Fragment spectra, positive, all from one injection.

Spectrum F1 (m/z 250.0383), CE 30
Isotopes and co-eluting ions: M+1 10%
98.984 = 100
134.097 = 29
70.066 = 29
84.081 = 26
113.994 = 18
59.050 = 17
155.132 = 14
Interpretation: By mass alone: 84.081 C5H10N+, 70.066 C4H8N+. Commonly read as 84.081 (lysine or pipecolate immonium), 70.066 (proline immonium), though other structures fit. Formula: undetermined. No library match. Retention time: 4.3 min.

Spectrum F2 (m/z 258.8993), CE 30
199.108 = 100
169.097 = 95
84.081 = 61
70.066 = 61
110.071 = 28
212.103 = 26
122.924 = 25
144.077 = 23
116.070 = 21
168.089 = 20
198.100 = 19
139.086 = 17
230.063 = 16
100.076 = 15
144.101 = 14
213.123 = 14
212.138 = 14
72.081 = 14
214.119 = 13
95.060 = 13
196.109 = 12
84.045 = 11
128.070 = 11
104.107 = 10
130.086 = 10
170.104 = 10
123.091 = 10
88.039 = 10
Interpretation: Likely inorganic or metal-containing ion. A better scan would help confirm this. Estimated probability 0.78. The spectrum may be mixed. Retention time: 0.8 min.

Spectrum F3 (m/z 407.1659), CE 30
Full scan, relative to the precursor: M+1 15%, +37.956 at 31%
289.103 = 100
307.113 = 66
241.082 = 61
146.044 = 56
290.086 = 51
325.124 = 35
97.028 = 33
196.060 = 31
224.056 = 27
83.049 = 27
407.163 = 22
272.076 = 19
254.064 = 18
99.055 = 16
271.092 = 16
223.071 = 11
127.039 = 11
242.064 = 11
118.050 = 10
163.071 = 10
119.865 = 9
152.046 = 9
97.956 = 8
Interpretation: Tentatively 2-(propanoylamino)pentanedioic acid, CCC(=O)NC(CCC(=O)O)C(=O)O or a related isomer (C8H13NO5, [2M+H]+). Likely class: Carboxylic acids and derivatives. This ion alone may not settle the call. Estimated probability 0.52. Retention time: 1.9 min.

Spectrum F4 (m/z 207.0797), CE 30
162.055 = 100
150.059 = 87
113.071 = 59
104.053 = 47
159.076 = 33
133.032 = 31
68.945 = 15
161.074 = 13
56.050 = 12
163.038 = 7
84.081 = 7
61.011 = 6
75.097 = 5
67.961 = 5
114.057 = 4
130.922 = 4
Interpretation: Losses from the precursor: CH2O2 to 161.074, CH4S to 159.076. [M+H]+ of C7H14N2O3S; probably Glycylmethionine, CSCCC(NC(=O)CN)C(=O)O or a near isomer. Likely class: Carboxylic acids and derivatives. Estimated probability 0.80. Retention time: 1.6 min.
Possible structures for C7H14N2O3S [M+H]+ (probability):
  Glycylmethionine, CSCCC(NC(=O)CN)C(=O)O 0.80
  something else 0.20

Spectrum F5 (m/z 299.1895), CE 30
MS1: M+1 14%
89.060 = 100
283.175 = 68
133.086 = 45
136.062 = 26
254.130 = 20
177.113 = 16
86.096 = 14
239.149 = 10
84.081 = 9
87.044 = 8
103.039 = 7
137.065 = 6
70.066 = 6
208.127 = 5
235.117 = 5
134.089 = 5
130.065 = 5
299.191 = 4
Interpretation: Ion C12H28NO7+, likely [M+NH4]+ of C12H24O7; structure open. What was isolated is the M+1 isotope of that ion. Estimated probability 0.88. Retention time: 4.5 min.

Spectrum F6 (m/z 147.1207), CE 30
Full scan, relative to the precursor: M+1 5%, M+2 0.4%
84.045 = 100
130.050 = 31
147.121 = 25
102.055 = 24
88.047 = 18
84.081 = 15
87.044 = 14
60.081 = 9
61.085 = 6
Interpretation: Losses from the precursor: C3H9N to 88.047. Composition C7H16NO2+; not identified further. What was isolated is the M+1 isotope of that ion. Estimated probability 0.98. Retention time: 0.8 min.

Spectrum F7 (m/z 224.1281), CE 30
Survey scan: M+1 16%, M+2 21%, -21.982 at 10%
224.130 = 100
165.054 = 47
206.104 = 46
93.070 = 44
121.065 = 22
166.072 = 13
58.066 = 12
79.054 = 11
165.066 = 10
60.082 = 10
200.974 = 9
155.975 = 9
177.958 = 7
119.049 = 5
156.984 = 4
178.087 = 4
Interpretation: Losses from the precursor: C3H9N to 165.054. By mass alone: 121.065 C8H9O+, 93.070 C7H9+, 79.054 C6H7+, 58.066 C3H8N+. Formula: undetermined. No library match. Retention time: 2.6 min.

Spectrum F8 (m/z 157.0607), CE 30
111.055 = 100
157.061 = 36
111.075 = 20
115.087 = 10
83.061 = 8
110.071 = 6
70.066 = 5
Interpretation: Losses from the precursor: CH2O2 to 111.055. Fragment formulas: 111.055 C5H7N2O+, 83.061 C4H7N2+, 70.066 C4H8N+. [M+H]+ of C6H8N2O3, probably O=C(O)C(O)Cc1c[nH]cn1. Likely class: Azoles. Estimated probability 0.78. Retention time: 0.8 min.
Possible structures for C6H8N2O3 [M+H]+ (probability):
  O=C(O)C(O)Cc1c[nH]cn1 0.78
  something else 0.22

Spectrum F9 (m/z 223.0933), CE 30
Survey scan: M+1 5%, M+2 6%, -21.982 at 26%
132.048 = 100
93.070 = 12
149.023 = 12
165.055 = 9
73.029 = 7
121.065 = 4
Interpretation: By mass alone: 93.070 C7H9+. Formula candidates: C8H19N2OS2+ (58% of fragment height). The first would be C8H18N2OS2 as [M+H]+. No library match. Retention time: 4.1 min.

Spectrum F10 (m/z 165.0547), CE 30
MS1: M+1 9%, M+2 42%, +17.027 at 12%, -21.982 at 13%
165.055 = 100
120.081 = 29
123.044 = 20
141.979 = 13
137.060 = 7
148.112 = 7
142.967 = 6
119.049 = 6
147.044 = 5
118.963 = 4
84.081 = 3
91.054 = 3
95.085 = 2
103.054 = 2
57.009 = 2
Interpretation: Losses from the precursor: H2O to 147.044, CO to 137.060, C2H2O to 123.044, CH2O2 to 119.049. By mass alone: 123.044 C7H7O2+, 103.054 C8H7+, 91.054 C7H7+. Formula: undetermined. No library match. Retention time: 4.2 min.

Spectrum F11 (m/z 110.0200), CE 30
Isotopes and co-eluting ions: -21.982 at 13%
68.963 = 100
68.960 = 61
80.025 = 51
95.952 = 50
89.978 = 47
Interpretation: Likely inorganic or metal-containing ion. Estimated probability 0.65. Retention time: 2.7 min.

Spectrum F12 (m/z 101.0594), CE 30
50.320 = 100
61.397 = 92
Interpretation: Tentative composition C5H9O2+. A better scan would help confirm this. Much of the strong signal is not assigned to this ion. The spectrum may be mixed. Retention time: 2.6 min.

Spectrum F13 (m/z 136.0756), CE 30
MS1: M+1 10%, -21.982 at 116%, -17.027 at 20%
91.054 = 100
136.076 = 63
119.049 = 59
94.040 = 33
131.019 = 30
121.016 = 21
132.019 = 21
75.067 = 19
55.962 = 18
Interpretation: Losses from the precursor: NH3 to 119.049, CH3NO to 91.054. Composition C8H10NO+; not identified further. A better scan would help confirm this. Estimated probability 0.98. Retention time: 0.9 min.

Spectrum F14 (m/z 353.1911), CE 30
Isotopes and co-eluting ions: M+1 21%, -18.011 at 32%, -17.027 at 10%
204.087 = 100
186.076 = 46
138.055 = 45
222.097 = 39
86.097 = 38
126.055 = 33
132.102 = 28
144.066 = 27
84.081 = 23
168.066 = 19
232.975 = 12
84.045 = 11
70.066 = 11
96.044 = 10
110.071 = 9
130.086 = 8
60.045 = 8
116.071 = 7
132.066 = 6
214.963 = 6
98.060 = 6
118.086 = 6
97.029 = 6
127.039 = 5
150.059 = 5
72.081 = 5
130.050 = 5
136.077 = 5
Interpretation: By mass alone: 144.066 C6H10NO3+, 138.055 C7H8NO2+, 132.102 C6H14NO2+, 126.055 C6H8NO2+, 86.097 C5H12N+. Commonly read as 86.097 (leucine or isoleucine immonium), though other structures fit. Formula: undetermined. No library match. Retention time: 0.9 min.

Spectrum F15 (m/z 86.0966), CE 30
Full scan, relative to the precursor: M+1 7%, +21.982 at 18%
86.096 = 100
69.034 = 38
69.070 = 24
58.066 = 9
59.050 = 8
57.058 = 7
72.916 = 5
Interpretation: Losses from the precursor: NH3 to 69.070, C2H4 to 58.066. Composition C5H12N+; not identified further. Possibly formed in the source. Retention time: 3.8 min.

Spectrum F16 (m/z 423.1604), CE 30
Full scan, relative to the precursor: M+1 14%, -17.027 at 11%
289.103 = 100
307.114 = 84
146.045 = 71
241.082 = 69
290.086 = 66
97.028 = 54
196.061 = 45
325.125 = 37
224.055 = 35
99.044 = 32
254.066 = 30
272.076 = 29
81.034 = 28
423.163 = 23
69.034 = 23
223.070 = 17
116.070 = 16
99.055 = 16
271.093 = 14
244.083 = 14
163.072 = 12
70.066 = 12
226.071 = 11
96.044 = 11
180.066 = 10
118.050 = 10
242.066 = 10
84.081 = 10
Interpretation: Losses from the precursor: C12H20O10 to 99.055. Fragment formulas: 307.114 C11H19N2O8+, 290.086 C11H16NO8+, 289.103 C11H17N2O7+, 241.082 C10H13N2O5+, 146.045 C5H8NO4+, 97.028 C5H5O2+. Ion C16H27N2O11+, likely [M+H]+ of C16H26N2O11; structure open. Estimated probability 0.81. Retention time: 0.9 min.

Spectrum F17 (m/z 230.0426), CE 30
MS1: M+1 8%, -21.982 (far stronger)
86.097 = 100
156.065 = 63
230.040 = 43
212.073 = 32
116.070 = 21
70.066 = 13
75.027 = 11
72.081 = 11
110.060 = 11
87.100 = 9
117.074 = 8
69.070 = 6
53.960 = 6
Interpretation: Tentative composition C10H9NNaO4+. This ion alone may not settle the call. Much of the strong signal is not assigned to this ion. Retention time: 3.9 min.

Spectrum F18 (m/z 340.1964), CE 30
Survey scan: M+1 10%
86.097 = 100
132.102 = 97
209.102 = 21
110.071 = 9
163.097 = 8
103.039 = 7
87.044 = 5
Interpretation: Fragment formulas: 209.102 C8H17O6+, 163.097 C7H15O4+, 132.102 C6H14NO2+, 86.097 C5H12N+. Tentative composition C14H30NO8+. Estimated probability 0.66. Retention time: 1.5 min.

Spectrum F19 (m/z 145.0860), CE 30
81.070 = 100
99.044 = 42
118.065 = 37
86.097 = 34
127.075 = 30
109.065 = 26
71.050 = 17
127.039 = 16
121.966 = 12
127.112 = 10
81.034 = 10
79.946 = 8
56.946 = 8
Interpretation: Losses from the precursor: H2O to 127.075, C2H6O to 99.044, CH2O2 + H2O to 81.070. By mass alone: 99.044 C5H7O2+, 81.070 C6H9+, 71.050 C4H7O+. Formula: undetermined. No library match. The spectrum may be mixed. Retention time: 4.4 min.

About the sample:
Instrument: Thermo Scientific Q Exactive Plus
Repository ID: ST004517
